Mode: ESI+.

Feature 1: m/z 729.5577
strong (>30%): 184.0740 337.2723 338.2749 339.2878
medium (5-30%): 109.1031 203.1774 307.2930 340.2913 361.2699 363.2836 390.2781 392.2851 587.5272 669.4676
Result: Best ion formula, uncertain: C41H79NO7P+. Class: Glycerophospholipids. The selected precursor is its M+1 isotope peak. (p = 0.89). tR 670 s.

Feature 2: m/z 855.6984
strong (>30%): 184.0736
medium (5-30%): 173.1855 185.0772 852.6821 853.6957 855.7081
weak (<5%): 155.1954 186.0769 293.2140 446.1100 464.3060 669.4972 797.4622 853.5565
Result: Tentatively the lipid PC O-42:3 (C50H96NO7P, [M+H]+). The selected precursor is its M+1 isotope peak. (p = 0.60). tR 672 s.

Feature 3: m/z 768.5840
strong (>30%): 184.0738
medium (5-30%): 146.9829 [C4H4O4P+] 627.5268 709.5132 [C41H74O7P+ (loss of C3H9N)] 710.5199 768.5857 [precursor]
weak (<5%): 86.1018 164.0114 185.0773 563.5361 [C37H71O3+] 585.5086 707.4935 711.5240 766.5663
Result: Probably PC O-36:4, C44H82NO7P, as [M+H]+. This scan alone may not settle the call. (p = 0.71). tR 684 s.

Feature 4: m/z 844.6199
strong (>30%): 184.0754
medium (5-30%): 146.9818 185.0782 661.5449 780.6127 783.5176 784.5221 785.5311 786.6023 787.5899 [C47H82NO6P+•] 789.5734 [C47H82O7P+ (loss of C3H5N)] 810.6068 840.6331 842.6431
Result: Tentatively the lipid PC O-42:8 (C50H86NO7P, [M+H]+). (p = 0.51). tR 662 s.

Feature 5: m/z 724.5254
strong (>30%): 184.0734 361.2730
medium (5-30%): 135.1183 185.0760 279.2663 337.2747 [C21H37O3+] 362.2752 364.2609 721.5975 722.5543
weak (<5%): 203.1824 266.2861 269.2271 [C20H29+] 584.5040
Result: Best ion formula, uncertain: C39H76NNaO7P+. Class: Glycerophospholipids. This ion alone may not settle the call. (p = 0.77). tR 670 s.

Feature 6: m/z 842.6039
strong (>30%): 184.0742
medium (5-30%): 146.9862 185.0782 661.5470 783.5246 [C45H77NaO7P+ (loss of C3H9N)] 785.5496 786.6138 788.5414
weak (<5%): 204.1803 218.1198 465.2324 663.6690 784.5305 840.5427
Result: Best ion formula, uncertain: C48H86NNaO7P+. This ion alone may not settle the call. (p = 0.70). tR 664 s.

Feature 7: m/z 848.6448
strong (>30%): 184.0743
medium (5-30%): 95.0972 125.0057 259.2043 [C18H27O+] 355.0863 644.6168 782.5736 783.5768 785.5439 787.5422 788.5612 845.6070 846.6353 848.6447 [precursor]
Result: Tentatively the lipid PC O-42:6 (C50H90NO7P, [M+H]+). This scan alone may not settle the call. (p = 0.69). tR 683 s.

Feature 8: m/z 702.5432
strong (>30%): 184.0741 339.2871 [C21H39O3+]
medium (5-30%): 264.2686 [C18H34N+] 266.2808 337.2708 [C21H37O3+] 340.2925 364.2632 [C25H34NO+]
weak (<5%): 123.0847 186.0724 279.2667 [C19H35O+] 308.2984 365.2681 420.2778 563.5362 [C37H71O3+]
Result: Best ion formula, uncertain: C39H77NO7P+. Class: Glycerophospholipids. (p = 0.79). tR 671 s.

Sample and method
Organism or sample type: Homo sapiens
Instrument: maXis
Study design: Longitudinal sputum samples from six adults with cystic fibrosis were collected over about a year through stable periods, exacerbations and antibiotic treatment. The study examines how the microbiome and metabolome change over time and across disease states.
Sample metadata: extract: ethyl acetate and methanol; clinical group: cystic fibrosis; material: sputum; method: Bruker maXis Impact II, C18 reversed-phase LC-MS/MS
Data set: Longitudinal CF Sputum Samples
Tags: Cystic Fibrosis
Repository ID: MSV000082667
